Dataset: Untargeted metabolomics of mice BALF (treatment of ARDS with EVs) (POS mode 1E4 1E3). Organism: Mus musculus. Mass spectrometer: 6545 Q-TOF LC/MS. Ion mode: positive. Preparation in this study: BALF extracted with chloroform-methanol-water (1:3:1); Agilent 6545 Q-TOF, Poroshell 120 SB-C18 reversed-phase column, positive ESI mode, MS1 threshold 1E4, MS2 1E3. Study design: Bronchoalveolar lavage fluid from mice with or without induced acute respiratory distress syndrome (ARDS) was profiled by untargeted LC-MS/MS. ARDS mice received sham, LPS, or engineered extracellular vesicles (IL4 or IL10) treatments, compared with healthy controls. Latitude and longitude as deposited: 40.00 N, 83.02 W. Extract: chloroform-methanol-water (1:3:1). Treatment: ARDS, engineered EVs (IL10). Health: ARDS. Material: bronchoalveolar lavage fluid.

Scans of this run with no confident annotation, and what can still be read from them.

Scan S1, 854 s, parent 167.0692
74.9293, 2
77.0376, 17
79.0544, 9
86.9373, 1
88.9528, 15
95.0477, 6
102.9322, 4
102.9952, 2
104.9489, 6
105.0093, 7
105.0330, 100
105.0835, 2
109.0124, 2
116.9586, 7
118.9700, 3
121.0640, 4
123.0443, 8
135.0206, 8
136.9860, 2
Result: Main product ions: 123.0443 C7H7O2+, 105.0330 C7H5O+, 79.0544 C6H7+, 77.0376 C6H5+. [M+H]+ of C9H10O3, probably 2-Hydroxyethyl benzoate, O=C(OCCO)c1ccccc1. Class: Benzene and substituted derivatives. Estimated probability 0.73.
Possible structures for C9H10O3 [M+H]+ (probability): 2-Hydroxyethyl benzoate, O=C(OCCO)c1ccccc1, p=73%; other, p=27%

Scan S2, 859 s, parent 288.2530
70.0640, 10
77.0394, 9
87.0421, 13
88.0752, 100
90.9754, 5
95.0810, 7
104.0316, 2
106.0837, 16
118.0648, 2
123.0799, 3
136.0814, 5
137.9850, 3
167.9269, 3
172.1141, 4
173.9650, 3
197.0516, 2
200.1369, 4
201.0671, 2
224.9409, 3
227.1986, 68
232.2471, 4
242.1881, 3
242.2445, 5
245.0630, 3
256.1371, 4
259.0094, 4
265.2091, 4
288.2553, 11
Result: Lauryl diethanolamide, CCCCCCCCCCCC(=O)N(CCO)CCO or a close isomer (C16H33NO3, [M+H]+). Class: Fatty Acyls. This scan alone may not settle the call. Estimated probability 0.91.
Possible structures for C16H33NO3 [M+H]+ (probability): Lauryl diethanolamide, CCCCCCCCCCCC(=O)N(CCO)CCO, p=14%; other, p=86%

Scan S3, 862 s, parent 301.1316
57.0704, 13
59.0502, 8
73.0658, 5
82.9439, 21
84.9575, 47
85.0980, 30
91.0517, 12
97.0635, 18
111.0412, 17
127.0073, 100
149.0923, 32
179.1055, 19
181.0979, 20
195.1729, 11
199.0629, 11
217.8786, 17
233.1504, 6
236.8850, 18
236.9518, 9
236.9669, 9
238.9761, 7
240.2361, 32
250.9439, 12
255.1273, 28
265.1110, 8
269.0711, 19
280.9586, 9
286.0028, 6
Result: Losses from the precursor: CH2O2 to 255.1273.

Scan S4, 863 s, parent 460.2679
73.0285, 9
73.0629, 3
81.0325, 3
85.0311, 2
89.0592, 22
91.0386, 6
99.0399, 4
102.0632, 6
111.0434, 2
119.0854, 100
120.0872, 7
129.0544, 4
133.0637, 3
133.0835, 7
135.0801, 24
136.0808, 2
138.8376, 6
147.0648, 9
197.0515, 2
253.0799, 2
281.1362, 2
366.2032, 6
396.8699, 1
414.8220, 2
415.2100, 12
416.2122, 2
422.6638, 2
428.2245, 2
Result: Losses from the precursor: C2H7N to 415.2100. Assigned ions: 135.0801 C9H11O+, 119.0854 C9H11+. Tentative composition C26H38NO6+. Estimated probability 0.81.

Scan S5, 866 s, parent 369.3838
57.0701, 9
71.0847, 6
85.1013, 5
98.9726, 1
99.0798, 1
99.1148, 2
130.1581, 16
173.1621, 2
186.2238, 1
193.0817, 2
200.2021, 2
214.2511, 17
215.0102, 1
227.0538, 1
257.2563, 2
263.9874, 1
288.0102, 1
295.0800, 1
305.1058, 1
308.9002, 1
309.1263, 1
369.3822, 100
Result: Peaks explained: 214.2511 C14H32N+, 130.1581 C8H20N+. [M+H]+ of C23H48N2O; a weak lead is 1-octyl-3-tetradecylurea, CCCCCCCCCCCCCCNC(=O)NCCCCCCCC or something close to it. Estimated probability 0.51.
Possible structures for C23H48N2O [M+H]+ (probability): 1-octyl-3-tetradecylurea, CCCCCCCCCCCCCCNC(=O)NCCCCCCCC, p=43%; other, p=57%

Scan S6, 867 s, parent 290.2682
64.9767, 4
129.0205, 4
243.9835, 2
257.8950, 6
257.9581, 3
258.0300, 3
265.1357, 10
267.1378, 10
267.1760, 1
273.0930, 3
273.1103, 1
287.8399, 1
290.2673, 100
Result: Tentative composition C16H36NO3+. This scan alone may not settle the call.

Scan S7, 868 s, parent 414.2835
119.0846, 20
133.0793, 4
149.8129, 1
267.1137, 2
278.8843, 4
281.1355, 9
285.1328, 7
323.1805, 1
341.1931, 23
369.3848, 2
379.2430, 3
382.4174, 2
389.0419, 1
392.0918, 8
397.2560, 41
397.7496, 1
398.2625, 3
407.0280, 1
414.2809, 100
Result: Losses from the precursor: NH3 to 397.2560. Candidate ion formulas, none certain: C22H40NO6+ 0.79. If right, neutral C22H36O6, [M+NH4]+.

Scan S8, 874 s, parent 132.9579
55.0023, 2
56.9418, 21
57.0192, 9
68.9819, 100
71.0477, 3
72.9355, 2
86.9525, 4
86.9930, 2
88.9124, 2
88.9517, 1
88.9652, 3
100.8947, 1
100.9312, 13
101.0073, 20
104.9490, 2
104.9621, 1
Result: Reads as inorganic or metal-containing ion. Estimated probability 0.80.

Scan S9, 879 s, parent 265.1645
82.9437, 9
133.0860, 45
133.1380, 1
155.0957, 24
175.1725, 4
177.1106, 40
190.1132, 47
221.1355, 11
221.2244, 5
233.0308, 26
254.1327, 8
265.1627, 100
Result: Peaks explained: 177.1106 C8H17O4+, 133.0860 C6H13O3+. Tentative composition C12H25O6+.

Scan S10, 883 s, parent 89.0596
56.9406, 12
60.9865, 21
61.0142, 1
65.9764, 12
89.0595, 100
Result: Tentative composition C4H9O2+.

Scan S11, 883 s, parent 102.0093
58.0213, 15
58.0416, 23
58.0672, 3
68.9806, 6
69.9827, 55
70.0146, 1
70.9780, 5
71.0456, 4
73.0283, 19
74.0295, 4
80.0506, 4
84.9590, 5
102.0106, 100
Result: Reads as inorganic or metal-containing ion. This scan alone may not settle the call. Estimated probability 0.75.

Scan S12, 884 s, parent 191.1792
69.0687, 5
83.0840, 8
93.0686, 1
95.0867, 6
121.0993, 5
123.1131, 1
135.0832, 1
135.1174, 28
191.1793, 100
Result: Losses from the precursor: C4H8 to 135.1174. Ion formula C14H23+; adduct and structure open. This scan alone may not settle the call. Estimated probability 0.95.

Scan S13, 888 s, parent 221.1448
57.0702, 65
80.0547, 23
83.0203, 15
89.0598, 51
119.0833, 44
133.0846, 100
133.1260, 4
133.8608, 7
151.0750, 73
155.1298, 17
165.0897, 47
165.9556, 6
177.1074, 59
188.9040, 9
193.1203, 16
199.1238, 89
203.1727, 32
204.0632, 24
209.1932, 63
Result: No annotation.

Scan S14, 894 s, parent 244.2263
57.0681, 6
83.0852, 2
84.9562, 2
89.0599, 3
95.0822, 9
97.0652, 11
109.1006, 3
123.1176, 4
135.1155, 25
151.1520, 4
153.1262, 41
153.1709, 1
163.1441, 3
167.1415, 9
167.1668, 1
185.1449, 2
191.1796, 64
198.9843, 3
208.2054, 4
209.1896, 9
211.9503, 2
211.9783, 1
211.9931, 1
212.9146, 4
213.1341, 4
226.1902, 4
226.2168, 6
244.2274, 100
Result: Losses from the precursor: H2O + NH3 to 209.1896. Fragment formulas: 209.1896 C14H25O+, 191.1796 C14H23+, 167.1415 C11H19O+, 97.0652 C6H9O+. Tentative composition C14H30NO2+. Estimated probability 0.70.

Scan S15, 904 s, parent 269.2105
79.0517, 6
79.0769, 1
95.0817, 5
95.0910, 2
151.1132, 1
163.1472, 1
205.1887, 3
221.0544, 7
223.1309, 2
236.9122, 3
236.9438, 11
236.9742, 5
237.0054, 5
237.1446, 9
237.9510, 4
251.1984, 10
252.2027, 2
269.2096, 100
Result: Ion formula C16H29O3+; adduct and structure open. This scan alone may not settle the call.
